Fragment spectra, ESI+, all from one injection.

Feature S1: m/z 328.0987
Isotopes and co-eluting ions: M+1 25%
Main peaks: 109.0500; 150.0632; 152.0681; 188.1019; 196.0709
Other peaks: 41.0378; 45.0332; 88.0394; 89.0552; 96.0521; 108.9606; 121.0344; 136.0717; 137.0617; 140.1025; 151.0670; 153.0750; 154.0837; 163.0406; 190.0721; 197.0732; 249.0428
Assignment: Precursor loses C6H8O6 to 152.0681. Fragments with one fitting formula: 88.0394 C3H6NO2+, 45.0332 C2H5O+, 41.0378 C3H5+. Retention time: 2.0 min. Collision energy 20.

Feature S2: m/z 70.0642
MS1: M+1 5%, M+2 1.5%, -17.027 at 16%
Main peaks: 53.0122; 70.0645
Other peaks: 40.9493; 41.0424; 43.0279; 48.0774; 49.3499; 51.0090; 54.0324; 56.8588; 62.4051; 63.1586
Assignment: Best ion formula, uncertain: C4H8N+. This scan alone may not settle the call. Retention time: 2.0 min. Collision energy 20.

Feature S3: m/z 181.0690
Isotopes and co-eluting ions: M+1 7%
Main peaks: 42.0333 [C2H4N+]; 43.0280; 54.0331 [C3H4N+]; 55.0283 [C2H3N2+]; 56.0486 [C3H6N+]; 69.0440 [C3H5N2+]; 124.0478; 181.0692 [precursor]
Other peaks: 40.0175 [C2H2N+]; 41.0374 [C3H5+]; 43.0165 [C2H3O+]; 52.0170 [C3H2N+]; 53.0132 [C2HN2+]; 55.0162; 58.0276 [C2H4NO+]; 70.0286 [C3H4NO+]; 82.0285 [C4H4NO+]; 108.0424; 111.0546 [C5H7N2O+]; 138.0641 [C6H8N3O+]; 150.0307 [C6H4N3O2+]; 154.0666
Assignment: Ion C7H9N4O2+, likely [M+H]+ of C7H8N4O2; structure open. Estimated probability 0.96. Retention time: 2.0 min. Collision energy 20.
Candidates for C7H8N4O2 [M+H]+, with the chance of each: 1,8-dimethyl-3,7-dihydropurine-2,6-dione, Cc1nc2[nH]c(=O)n(C)c(=O)c2[nH]1 16%; 3,6-dimethyl-7,9-dihydropurine-2,8-dione, Cc1nc(=O)n(C)c2[nH]c(=O)[nH]c12 13%; Paraxanthine, Cn1c(O)nc2ncn(C)c2c1=O 12%; 1,7-dimethyl-9H-purine-6,8-dione, Cn1cnc2[nH]c(=O)n(C)c2c1=O 6%; none of these 53%

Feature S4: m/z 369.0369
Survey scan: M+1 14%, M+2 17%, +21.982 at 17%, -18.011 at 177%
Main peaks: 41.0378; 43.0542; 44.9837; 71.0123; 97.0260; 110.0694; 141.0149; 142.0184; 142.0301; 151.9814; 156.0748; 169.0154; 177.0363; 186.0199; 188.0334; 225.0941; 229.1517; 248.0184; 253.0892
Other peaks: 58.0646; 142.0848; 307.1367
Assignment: Fragments with one fitting formula: 71.0123 C3H3O2+, 58.0646 C3H8N+, 43.0542 C3H7+, 41.0378 C3H5+. Retention time: 1.9 min. Collision energy 20.

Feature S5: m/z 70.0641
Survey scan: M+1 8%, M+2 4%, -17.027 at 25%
Main peaks: 43.0544 [C3H7+]; 68.0487; 70.0655 [precursor]
Other peaks: 41.9705; 45.4064
Assignment: Composition C4H8N+; not identified further. This scan alone may not settle the call. Estimated probability 0.97. Retention time: 2.0 min. Collision energy 20.

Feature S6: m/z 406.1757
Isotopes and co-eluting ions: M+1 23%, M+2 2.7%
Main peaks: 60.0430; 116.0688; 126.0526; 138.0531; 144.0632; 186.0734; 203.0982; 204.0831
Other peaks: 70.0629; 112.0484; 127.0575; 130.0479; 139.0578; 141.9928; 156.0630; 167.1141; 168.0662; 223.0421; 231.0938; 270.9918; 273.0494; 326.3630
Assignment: Precursor loses C8H13NO5 to 203.0982. Fragments with one fitting formula: 116.0688 C5H10NO2+, 112.0484 C4H6N3O+, 70.0629 C4H8N+, 60.0430 C2H6NO+. Commonly read as 70.0629 (proline immonium), though other structures fit. Retention time: 1.9 min. Collision energy 20.

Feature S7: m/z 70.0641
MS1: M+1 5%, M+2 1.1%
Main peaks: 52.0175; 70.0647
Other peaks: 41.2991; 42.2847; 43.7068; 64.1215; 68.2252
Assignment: Composition C4H8N+; not identified further. This scan alone may not settle the call. Much of the strong signal is not assigned to this ion. Retention time: 2.0 min. Collision energy 20.

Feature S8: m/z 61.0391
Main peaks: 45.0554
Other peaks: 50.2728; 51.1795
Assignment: Best ion formula, uncertain: CH5N2O+. This scan alone may not settle the call. Much of the strong signal is not assigned to this ion. Retention time: 2.1 min. Collision energy 20.

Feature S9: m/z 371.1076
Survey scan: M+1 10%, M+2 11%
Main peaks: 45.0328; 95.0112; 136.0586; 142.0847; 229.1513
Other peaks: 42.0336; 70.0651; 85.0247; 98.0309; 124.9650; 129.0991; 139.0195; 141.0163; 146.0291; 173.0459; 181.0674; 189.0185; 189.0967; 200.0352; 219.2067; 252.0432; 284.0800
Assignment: Fragments with one fitting formula: 70.0651 C4H8N+, 45.0328 C2H5O+, 42.0336 C2H4N+. Commonly read as 70.0651 (proline immonium), though other structures fit. Retention time: 2.1 min. Collision energy 20.

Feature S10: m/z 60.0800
Main peaks: 44.0496 [C2H6N+]; 45.0563
Other peaks: 45.9140; 47.1092
Assignment: Best ion formula, uncertain: C3H10N+. May be an in-source fragment. Estimated probability 0.64. Retention time: 2.0 min. Collision energy 20.

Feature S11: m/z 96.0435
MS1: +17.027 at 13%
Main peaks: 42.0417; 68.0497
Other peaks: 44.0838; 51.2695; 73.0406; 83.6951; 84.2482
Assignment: Best ion formula, uncertain: C5H6NO+. Much of the strong signal is not assigned to this ion. Retention time: 2.0 min. Collision energy 20.

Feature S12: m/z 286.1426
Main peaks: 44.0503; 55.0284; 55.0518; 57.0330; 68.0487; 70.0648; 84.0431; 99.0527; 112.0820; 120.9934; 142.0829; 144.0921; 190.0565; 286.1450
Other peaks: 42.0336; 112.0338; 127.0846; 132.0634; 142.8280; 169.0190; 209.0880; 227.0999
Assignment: Fragments with one fitting formula: 132.0634 C5H10NO3+, 70.0648 C4H8N+, 57.0330 C3H5O+, 55.0284 C2H3N2+, 44.0503 C2H6N+, 42.0336 C2H4N+. Commonly read as 70.0648 (proline immonium), though other structures fit. Retention time: 1.9 min. Collision energy 20.

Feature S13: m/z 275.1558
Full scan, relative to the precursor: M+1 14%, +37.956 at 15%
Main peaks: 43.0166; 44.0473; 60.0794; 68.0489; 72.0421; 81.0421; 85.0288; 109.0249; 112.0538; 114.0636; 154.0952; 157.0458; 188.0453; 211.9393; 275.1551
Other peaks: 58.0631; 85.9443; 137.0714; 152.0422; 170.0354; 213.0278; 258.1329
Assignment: Fragments with one fitting formula: 85.0288 C4H5O2+, 72.0421 C3H6NO+, 60.0794 C3H10N+, 58.0631 C3H8N+, 44.0473 C2H6N+, 43.0166 C2H3O+. Commonly read as 85.0288 (the acylcarnitine marker), though other structures fit. Retention time: 2.1 min. Collision energy 20.

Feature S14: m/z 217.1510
Main peaks: 43.0175 [C2H3O+]; 46.0644 [C2H8N+]; 60.0542; 67.0528 [C5H7+]; 70.0628; 84.0789 [C5H10N+]; 158.0771; 175.1167; 217.1497
Other peaks: 43.0321; 55.0274 [C2H3N2+]; 55.0550 [C4H7+]; 56.0480 [C3H6N+]; 58.0742; 61.0466; 72.0792 [C4H10N+]; 112.0736 [C6H10NO+]; 112.0853; 130.0842 [C6H12NO2+]; 158.0910; 175.1423 [C8H19N2O2+]; 190.1023
Assignment: Best ion formula, uncertain: C10H21N2O3+. This scan alone may not settle the call. Estimated probability 0.75. The spectrum may be mixed. Retention time: 2.0 min. Collision energy 20.

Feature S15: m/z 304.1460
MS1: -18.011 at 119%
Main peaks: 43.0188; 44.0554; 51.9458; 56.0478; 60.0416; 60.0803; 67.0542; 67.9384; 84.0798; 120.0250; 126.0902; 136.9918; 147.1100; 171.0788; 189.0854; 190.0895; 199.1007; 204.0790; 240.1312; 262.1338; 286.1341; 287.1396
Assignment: Best ion formula, uncertain: C12H22N3O6+. This scan alone may not settle the call. Retention time: 2.0 min. Collision energy 20.

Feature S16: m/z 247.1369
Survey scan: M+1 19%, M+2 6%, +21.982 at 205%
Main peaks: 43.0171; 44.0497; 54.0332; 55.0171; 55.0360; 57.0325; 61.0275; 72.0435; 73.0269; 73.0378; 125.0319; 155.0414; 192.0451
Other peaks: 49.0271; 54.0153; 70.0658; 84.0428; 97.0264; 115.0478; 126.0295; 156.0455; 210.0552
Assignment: Fragments with one fitting formula: 115.0478 C4H7N2O2+, 73.0378 C2H5N2O+, 73.0269 C3H5O2+, 72.0435 C3H6NO+, 61.0275 C2H5O2+, 57.0325 C3H5O+, 55.0171 C3H3O+, 54.0332 C3H4N+, 44.0497 C2H6N+, 43.0171 C2H3O+. Retention time: 2.0 min. Collision energy 20.

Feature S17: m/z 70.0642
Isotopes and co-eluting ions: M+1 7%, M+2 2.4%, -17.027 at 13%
Main peaks: 42.0335 [C2H4N+]; 70.0643 [precursor]
Other peaks: 43.0173; 43.0549 [C3H7+]; 53.0150
Assignment: Ion C4H8N+, likely [M+H]+ of C4H7N; structure open. This scan alone may not settle the call. Estimated probability 0.86. Retention time: 2.0 min. Collision energy 20.
Candidates for C4H7N [M+H]+, with the chance of each: 1-Pyrroline, C1=NCCC1 14%; Butyronitrile, CCCC#N 8%; none of these 78%

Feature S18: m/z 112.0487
Main peaks: 40.0184 [C2H2N+]; 42.0334 [C2H4N+]; 43.0289; 44.0485 [C2H6N+]; 57.0521; 68.0135 [C3H2NO+]; 71.0235 [C2H3N2O+]
Assignment: Composition C4H6N3O+; not identified further. Class: Diazines. This scan alone may not settle the call. Estimated probability 0.98. Retention time: 2.0 min. Collision energy 20.

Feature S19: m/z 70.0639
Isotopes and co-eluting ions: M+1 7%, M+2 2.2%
Main peaks: 41.0378 [C3H5+]; 42.0328 [C2H4N+]; 43.0419; 43.0534 [C3H7+]; 44.0494 [C2H6N+]; 54.0317 [C3H4N+]; 68.0475; 70.0642 [precursor]
Other peaks: 41.4953; 44.0617; 44.6092; 47.5319; 53.1410; 56.7072; 60.3452
Assignment: Composition C4H8N+; not identified further. May be an in-source fragment. Estimated probability 0.92. Retention time: 2.1 min. Collision energy 20.

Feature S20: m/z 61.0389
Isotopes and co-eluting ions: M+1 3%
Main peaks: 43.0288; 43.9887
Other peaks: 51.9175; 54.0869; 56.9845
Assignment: Best ion formula, uncertain: CH5N2O+. Much of the strong signal is not assigned to this ion. Retention time: 2.1 min. Collision energy 20.

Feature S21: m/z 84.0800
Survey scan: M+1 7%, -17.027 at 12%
Main peaks: 55.0535 [C4H7+]; 56.0483 [C3H6N+]
Other peaks: 40.0253; 57.0318; 84.0820 [precursor]
Assignment: Ion C5H10N+, likely [M+H]+ of C5H9N; structure open. Estimated probability 0.83. Retention time: 1.9 min. Collision energy 20.
Candidates for C5H9N [M+H]+, with the chance of each: Pentanenitrile, CCCCC#N 40%; 2-methyl-1-azabicyclo[1.1.1]pentane, CC1C2CN1C2 11%; 2-Methylbutyronitrile, CCC(C)C#N 5%; none of these 44%

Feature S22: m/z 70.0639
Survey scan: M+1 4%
Main peaks: 41.0379 [C3H5+]; 44.0492 [C2H6N+]; 53.0127; 53.0217; 68.0487; 70.0639 [precursor]
Other peaks: 42.2857; 54.0338 [C3H4N+]
Assignment: Ion C4H8N+, likely [M+H]+ of C4H7N; structure open. This scan alone may not settle the call. Estimated probability 0.81. Retention time: 2.1 min. Collision energy 20.
Candidates for C4H7N [M+H]+, with the chance of each: Isobutyronitrile, CC(C)C#N 12%; Butyronitrile, CCCC#N 5%; none of these 83%

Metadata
Organism: Homo sapiens
Mass spectrometer: Bruker TIMS tof MS
Preparation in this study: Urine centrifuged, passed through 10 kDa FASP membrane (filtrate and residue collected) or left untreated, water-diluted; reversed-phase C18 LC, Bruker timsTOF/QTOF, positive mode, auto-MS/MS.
This injection: extract: untreated raw urine; material: urine; sample source: Urine; factor: Metabolite peak Area; chromatography: Reversed phase; Bruker Intensity Solo 1.8 C18-2 (2.1 × 100 mm 1.8 μm 90 Å)
Project: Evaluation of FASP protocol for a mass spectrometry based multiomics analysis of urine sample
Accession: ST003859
